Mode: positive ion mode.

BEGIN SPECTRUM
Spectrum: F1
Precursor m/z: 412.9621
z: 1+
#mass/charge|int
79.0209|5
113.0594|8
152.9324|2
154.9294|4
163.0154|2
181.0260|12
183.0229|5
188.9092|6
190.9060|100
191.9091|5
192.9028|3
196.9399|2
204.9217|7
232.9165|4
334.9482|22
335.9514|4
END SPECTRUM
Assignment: Reads as inorganic or metal-containing ion. Estimated probability 0.80. Eluted at 5.7 min.

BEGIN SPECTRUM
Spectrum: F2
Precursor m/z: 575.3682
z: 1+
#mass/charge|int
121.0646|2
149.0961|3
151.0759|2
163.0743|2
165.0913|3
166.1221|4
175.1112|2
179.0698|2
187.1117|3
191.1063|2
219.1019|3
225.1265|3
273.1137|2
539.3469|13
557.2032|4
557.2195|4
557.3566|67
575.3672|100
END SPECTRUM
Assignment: Best ion formula, uncertain: C32H51N2O7+. A better scan would help confirm this. Estimated probability 0.80. Eluted at 5.8 min.
Annotated peaks: 575.3672 = C32H51N2O7+ precursor; 557.3566 = C32H49N2O6+; 539.3469 = C32H47N2O5+; 225.1265 = C16H17O+; 187.1117 = C13H15O+; 166.1221 = C10H16NO+; 165.0913 = C10H13O2+; 149.0961 = C10H13O+

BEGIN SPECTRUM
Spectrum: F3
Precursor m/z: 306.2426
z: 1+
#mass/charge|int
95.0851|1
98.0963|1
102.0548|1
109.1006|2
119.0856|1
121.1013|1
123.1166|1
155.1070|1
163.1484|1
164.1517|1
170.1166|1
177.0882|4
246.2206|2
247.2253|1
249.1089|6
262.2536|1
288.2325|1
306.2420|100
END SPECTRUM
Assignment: Best ion formula, uncertain: C19H32NO2+. Eluted at 5.5 min.

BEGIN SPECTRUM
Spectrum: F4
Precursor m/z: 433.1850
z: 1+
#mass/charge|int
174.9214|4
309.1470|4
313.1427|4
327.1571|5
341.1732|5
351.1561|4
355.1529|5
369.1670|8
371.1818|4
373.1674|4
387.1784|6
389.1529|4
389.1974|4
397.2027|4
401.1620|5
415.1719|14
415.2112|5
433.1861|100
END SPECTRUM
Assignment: Best ion formula, uncertain: C23H29O8+. Eluted at 5.7 min.

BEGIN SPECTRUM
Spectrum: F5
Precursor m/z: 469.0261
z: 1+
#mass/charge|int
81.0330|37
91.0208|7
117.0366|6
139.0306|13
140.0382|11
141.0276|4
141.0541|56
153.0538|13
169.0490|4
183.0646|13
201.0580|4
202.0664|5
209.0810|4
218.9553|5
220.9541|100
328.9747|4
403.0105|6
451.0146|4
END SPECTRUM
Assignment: Fragments with one fitting formula: 153.0538 C8H9O3+, 141.0541 C7H9O3+, 81.0330 C5H5O+. Eluted at 5.5 min.

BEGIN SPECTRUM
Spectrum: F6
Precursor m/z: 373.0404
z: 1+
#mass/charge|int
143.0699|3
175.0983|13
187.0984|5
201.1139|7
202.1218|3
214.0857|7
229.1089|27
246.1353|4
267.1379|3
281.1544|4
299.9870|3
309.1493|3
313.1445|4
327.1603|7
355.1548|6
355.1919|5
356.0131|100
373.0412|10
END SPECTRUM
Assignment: Losses from the precursor: NH3 to 356.0131. Candidate ion formulas, none certain: C11H15N2NaO9P+ (40% of fragment height); C18H14ClN2O3S+ (44% of fragment height). Eluted at 5.5 min.

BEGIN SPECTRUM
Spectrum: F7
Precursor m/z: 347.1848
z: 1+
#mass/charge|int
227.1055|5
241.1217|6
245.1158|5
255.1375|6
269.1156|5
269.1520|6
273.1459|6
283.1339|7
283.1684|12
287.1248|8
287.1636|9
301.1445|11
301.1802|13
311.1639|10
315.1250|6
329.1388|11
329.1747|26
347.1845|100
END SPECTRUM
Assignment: Likely formula C20H26O5 ([M+H]+, ion C20H27O5+). Eluted at 5.9 min.

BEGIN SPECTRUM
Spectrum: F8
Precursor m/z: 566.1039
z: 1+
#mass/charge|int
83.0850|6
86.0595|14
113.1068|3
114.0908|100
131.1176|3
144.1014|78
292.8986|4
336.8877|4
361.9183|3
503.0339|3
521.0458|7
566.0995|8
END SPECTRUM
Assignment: Fragments with one fitting formula: 144.1014 C7H14NO2+, 114.0908 C6H12NO+, 86.0595 C4H8NO+, 83.0850 C6H11+. Eluted at 5.5 min.

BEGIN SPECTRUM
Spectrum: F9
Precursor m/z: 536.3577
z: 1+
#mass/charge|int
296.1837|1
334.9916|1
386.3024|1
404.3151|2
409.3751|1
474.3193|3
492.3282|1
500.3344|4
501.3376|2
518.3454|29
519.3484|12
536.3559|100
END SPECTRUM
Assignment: Best ion formula, uncertain: C30H50NO7+. Estimated probability 0.83. Eluted at 5.7 min.
Annotated peaks: 536.3559 = C30H50NO7+ precursor; 518.3454 = C30H48NO6+; 500.3344 = C30H46NO5+; 474.3193 = C28H44NO5+; 404.3151 = C25H42NO3+

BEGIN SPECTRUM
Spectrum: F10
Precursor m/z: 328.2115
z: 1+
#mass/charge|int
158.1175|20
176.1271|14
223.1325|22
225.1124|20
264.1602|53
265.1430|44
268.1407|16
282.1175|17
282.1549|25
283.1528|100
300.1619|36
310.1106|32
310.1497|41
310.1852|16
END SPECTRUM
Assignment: Best ion formula, uncertain: C17H30NO5+. Another ion of the same compound would help confirm this. Eluted at 5.8 min.

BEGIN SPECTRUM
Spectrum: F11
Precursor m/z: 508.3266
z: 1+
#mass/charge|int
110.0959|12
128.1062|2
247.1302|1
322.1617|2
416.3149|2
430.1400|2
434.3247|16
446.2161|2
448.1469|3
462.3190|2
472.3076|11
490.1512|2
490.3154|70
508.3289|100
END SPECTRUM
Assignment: Losses from the precursor: H2O to 490.3154, C2H2O3 to 434.3247. Candidate ion formulas, none certain: C28H46NO7+ (56% of fragment height). If C28H46NO7+: peaks explained: 490.3154 C28H44NO6+, 434.3247 C26H44NO4+, 110.0959 C7H12N+. Eluted at 5.5 min.

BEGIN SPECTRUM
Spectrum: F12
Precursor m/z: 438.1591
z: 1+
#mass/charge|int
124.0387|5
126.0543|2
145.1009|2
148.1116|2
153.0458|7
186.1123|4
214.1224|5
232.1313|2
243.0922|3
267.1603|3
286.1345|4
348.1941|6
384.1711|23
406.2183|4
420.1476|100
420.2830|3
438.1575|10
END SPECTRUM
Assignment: Likely formula C23H29Cl2NO3 ([M+H]+, ion C23H30Cl2NO3+). Estimated probability 0.80. Eluted at 5.8 min.
Annotated peaks: 438.1575 = C23H30Cl2NO3+ precursor; 420.1476 = C23H28Cl2NO2+; 384.1711 = C23H27ClNO2+; 214.1224 = C14H16NO+; 186.1123 = C9H16NO3+; 153.0458 = C9H10Cl+; 124.0387 = C6H6NO2+

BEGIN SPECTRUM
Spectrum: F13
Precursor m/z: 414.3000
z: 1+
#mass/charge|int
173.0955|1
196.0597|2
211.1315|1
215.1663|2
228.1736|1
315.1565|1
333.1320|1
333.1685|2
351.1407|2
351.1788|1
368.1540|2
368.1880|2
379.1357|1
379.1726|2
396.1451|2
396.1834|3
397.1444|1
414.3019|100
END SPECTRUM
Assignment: Unassigned. Eluted at 5.3 min.

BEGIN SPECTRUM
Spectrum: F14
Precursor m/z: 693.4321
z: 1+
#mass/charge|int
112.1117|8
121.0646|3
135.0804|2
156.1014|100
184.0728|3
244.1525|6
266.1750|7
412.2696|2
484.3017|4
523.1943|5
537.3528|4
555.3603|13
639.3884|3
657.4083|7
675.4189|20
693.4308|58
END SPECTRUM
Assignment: Losses from the precursor: H2O to 675.4189. Fragments with one fitting formula: 156.1014 C8H14NO2+, 112.1117 C7H14N+. Eluted at 5.7 min.

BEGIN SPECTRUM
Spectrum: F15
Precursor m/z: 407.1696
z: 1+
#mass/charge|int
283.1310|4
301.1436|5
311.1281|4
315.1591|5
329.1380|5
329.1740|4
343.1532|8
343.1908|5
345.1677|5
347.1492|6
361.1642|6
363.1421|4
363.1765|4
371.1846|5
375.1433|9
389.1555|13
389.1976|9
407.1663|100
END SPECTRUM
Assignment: Ion formula C21H27O8+; adduct and structure open. Eluted at 5.6 min.

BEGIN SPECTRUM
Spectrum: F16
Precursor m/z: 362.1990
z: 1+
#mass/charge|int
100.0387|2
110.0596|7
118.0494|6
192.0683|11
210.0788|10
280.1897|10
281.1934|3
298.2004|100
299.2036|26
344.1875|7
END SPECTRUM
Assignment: Best ion formula, uncertain: C17H32NO5S+. A better scan would help confirm this. Estimated probability 0.79. Eluted at 5.5 min.
Annotated peaks: 344.1875 = C17H30NO4S+; 298.2004 = C16H28NO4+; 280.1897 = C16H26NO3+; 210.0788 = C7H16NO4S+; 192.0683 = C7H14NO3S+; 118.0494 = C4H8NO3+; 110.0596 = C6H8NO+

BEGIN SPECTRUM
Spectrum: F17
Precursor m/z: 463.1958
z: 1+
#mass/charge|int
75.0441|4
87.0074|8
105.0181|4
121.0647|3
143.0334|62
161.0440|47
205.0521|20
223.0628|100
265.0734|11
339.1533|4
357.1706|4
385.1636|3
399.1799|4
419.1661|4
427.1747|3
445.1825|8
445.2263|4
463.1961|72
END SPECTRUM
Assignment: Ion formula C24H31O9+; adduct and structure open. A better scan would help confirm this. Eluted at 5.7 min.

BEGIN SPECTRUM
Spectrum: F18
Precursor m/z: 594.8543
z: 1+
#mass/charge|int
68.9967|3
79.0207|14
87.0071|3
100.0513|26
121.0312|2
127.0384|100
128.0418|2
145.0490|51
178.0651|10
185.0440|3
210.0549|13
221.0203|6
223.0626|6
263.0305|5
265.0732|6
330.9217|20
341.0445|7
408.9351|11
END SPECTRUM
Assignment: Fragments with one fitting formula: 145.0490 C6H9O4+, 127.0384 C6H7O3+. Eluted at 5.4 min.

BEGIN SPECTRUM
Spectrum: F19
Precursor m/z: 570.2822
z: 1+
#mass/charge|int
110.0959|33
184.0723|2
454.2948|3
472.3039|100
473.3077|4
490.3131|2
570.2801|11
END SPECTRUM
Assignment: Losses from the precursor: H3PO4 to 472.3039. Candidate ion formulas, none certain: C28H45NO9P+ (92% of fragment height). The first would be C28H44NO9P as [M+H]+. If C28H45NO9P+: fragment formulas: 472.3039 C28H42NO5+, 110.0959 C7H12N+. Eluted at 5.3 min.

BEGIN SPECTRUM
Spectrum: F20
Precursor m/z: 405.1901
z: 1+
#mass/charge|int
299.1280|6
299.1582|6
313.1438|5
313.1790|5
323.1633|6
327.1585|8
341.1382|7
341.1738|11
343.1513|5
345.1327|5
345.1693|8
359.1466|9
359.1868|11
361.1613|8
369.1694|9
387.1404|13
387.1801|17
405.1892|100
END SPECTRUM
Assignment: Likely formula C22H28O7 ([M+H]+, ion C22H29O7+). Class: Prenol lipids. Estimated probability 0.83. Eluted at 5.6 min.
Annotated peaks: 405.1892 = C22H29O7+ precursor; 369.1694 = C22H25O5+; 359.1466 = C20H23O6+; 345.1693 = C20H25O5+; 345.1327 = C19H21O6+; 341.1738 = C21H25O4+; 327.1585 = C20H23O4+; 323.1633 = C21H23O3+; 313.1790 = C20H25O3+

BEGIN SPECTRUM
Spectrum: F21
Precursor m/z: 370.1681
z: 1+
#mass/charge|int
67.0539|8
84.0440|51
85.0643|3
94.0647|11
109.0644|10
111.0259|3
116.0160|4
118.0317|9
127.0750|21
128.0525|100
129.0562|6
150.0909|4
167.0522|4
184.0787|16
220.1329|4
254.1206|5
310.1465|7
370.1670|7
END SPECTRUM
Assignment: Likely formula C18H27NO5S ([M+H]+, ion C18H28NO5S+). Estimated probability 0.84. Eluted at 5.3 min.
Annotated peaks: 370.1670 = C18H28NO5S+ precursor; 310.1465 = C16H24NO3S+; 254.1206 = C13H20NO2S+; 220.1329 = C13H18NO2+; 184.0787 = C9H14NOS+; 167.0522 = C9H11OS+; 128.0525 = C6H10NS+; 127.0750 = C7H11O2+; 118.0317 = C4H8NOS+; 116.0160 = C4H6NOS+; 109.0644 = C7H9O+; 94.0647 = C6H8N+; 84.0440 = C4H6NO+; 67.0539 = C5H7+

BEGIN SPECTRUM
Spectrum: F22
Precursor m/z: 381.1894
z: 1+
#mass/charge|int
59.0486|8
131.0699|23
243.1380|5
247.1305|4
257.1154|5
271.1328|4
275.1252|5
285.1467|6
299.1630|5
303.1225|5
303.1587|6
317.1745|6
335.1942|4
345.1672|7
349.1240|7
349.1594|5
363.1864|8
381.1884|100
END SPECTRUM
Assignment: Likely formula C20H28O7 ([M+H]+, ion C20H29O7+). A better scan would help confirm this. Estimated probability 0.72. Eluted at 5.9 min.
Annotated peaks: 381.1884 = C20H29O7+ precursor; 317.1745 = C19H25O4+; 303.1587 = C18H23O4+; 303.1225 = C17H19O5+; 299.1630 = C19H23O3+; 285.1467 = C18H21O3+; 271.1328 = C17H19O3+; 243.1380 = C16H19O2+; 131.0699 = C6H11O3+; 59.0486 = C3H7O+

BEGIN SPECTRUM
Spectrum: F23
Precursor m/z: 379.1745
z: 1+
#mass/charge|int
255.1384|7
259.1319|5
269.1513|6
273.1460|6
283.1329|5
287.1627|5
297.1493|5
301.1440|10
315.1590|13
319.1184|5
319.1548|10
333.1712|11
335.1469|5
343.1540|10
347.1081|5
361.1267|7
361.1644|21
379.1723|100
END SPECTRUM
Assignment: Likely formula C20H26O7 ([M+H]+, ion C20H27O7+). Eluted at 5.5 min.

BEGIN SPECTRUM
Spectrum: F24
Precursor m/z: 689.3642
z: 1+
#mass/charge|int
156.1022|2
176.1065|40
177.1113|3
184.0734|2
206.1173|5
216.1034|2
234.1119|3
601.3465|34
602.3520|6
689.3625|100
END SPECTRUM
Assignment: Candidate ion formulas, none certain: C36H53N2O11+ (84% of fragment height). Eluted at 5.5 min.

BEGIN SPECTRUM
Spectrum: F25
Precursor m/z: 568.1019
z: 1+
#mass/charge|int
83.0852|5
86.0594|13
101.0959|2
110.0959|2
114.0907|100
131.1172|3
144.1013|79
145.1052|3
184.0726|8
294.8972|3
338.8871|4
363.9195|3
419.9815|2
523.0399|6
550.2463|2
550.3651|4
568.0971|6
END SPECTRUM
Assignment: Fragments with one fitting formula: 144.1013 C7H14NO2+, 114.0907 C6H12NO+, 86.0594 C4H8NO+, 83.0852 C6H11+. Eluted at 5.5 min.

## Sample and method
Source given for the study: environmental samples
Acquired on: LTQ Orbitrap Elite
Extract: PPL solid-phase extraction
Material: seawater or river water
Method: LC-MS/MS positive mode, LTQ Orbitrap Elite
Setting: surf zone
Site: Imperial Beach
Latitude and longitude as deposited: 32.58 N, 117.13 W
Data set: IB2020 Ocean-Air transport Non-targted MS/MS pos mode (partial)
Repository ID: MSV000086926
